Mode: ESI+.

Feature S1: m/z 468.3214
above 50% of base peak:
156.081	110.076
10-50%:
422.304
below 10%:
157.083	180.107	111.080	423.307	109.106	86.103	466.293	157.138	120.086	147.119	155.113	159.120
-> [M+H]+ of C28H41N3O3; a weak lead is CCC=CCC=CCC=CCC=CCC=CCCCCCC(=O)NC(Cc1ncc[nH]1)C(=O)O or something close to it. This scan alone may not settle the call. Confidence 0.66. RT 4.3 min.
Candidates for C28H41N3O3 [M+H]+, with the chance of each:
- CCC=CCC=CCC=CCC=CCC=CCCCCCC(=O)NC(Cc1ncc[nH]1)C(=O)O (0.21)
- none of these (0.79)
Assigned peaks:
- 156.081: C11H10N+

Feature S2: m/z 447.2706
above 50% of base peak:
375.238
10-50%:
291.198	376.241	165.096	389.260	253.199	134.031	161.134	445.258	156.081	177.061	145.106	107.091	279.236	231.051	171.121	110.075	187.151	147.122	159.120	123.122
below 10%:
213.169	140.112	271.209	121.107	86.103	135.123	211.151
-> Ion formula probably C24H40NaO6+. Another ion of the same compound would help confirm this. RT 4.7 min.

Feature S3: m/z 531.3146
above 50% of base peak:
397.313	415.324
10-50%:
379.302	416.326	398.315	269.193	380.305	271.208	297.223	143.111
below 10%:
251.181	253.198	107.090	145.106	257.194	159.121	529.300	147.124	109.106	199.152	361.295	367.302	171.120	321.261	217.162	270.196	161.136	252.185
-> Ion formula probably C27H48O8P+. This scan alone may not settle the call. RT 4.8 min.

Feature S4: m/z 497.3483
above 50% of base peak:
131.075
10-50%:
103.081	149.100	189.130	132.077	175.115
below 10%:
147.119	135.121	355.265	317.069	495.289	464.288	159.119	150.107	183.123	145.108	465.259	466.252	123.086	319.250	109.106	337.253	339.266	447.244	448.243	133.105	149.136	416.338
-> Low-mass fragments fit 147.119 C11H15+, 145.108 C5H13N4O+. No confident formula. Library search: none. RT 5.3 min.

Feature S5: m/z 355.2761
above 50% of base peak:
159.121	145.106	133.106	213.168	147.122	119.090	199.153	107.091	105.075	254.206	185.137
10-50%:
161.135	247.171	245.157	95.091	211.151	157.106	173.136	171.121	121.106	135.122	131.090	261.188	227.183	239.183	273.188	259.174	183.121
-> Formula candidates: C20H39N2OS+ (score 0.11, explains 73%). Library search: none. RT 5.4 min.

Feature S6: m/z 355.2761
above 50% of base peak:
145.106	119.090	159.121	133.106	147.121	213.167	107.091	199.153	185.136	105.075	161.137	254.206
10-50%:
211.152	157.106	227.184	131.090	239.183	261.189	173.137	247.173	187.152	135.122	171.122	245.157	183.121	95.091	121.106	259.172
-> Formula candidates: C20H39N2OS+ (score 0.11, explains 86%). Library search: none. RT 5.5 min.

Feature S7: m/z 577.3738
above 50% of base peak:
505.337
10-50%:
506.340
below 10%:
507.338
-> Formula candidates: C33H53O8+ (score 0.16, explains 86%). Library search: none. RT 5.5 min.

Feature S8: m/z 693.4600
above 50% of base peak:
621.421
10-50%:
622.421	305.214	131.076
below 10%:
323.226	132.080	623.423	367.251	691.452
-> Formula candidates: C39H65O10+ (score 0.26, explains 90%). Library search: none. RT 6.1 min.

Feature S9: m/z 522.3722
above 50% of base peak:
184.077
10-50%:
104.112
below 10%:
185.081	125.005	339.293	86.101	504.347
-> Formula candidates: C29H52N3O3S+ (score 0.09, explains 68%). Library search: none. RT 6.9 min.

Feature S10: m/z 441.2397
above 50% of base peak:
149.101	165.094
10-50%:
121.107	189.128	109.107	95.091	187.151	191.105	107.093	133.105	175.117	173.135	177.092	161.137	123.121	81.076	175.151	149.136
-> Ion formula probably C20H33N4O7+. The call may need more than this one scan. RT 7.1 min.

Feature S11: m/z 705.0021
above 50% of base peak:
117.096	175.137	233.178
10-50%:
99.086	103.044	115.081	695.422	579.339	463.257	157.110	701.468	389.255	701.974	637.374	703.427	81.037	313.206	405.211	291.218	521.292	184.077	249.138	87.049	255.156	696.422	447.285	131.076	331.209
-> No confident formula. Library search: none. RT 8.2 min.

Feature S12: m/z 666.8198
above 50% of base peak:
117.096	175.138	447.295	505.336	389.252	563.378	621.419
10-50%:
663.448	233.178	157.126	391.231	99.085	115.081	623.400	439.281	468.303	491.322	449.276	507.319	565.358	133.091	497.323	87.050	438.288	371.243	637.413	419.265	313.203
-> Reads as inorganic or metal-containing ion. This scan alone may not settle the call. Confidence 0.70. RT 10.1 min.

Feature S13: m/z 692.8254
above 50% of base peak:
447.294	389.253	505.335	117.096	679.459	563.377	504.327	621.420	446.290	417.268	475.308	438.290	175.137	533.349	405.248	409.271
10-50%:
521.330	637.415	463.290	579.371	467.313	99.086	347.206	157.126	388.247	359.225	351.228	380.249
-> Reads as inorganic or metal-containing ion. This scan alone may not settle the call. Confidence 0.76. RT 10.5 min.

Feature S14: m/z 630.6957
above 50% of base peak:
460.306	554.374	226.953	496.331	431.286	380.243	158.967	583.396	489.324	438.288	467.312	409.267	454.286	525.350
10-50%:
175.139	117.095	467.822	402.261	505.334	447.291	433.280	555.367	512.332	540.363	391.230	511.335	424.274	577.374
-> Reads as inorganic or metal-containing ion. This scan alone may not settle the call. Confidence 0.64. RT 11.6 min.

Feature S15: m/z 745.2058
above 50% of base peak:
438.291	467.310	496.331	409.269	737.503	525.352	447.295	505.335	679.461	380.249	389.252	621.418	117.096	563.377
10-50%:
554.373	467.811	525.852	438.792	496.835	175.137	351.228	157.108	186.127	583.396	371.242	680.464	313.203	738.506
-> No confident formula. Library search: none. RT 12.1 min.

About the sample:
Species: Mus musculus
Instrument: impact
Extract: 50% methanol
Material: feces
Method: LC-MS C18 positive ESI, maXis Impact
Latitude and longitude as deposited: 32.84 N, 117.26 W
Health: healthy
Infection phase: post
Time: day 49 post-infection
Treatment: uninfected control
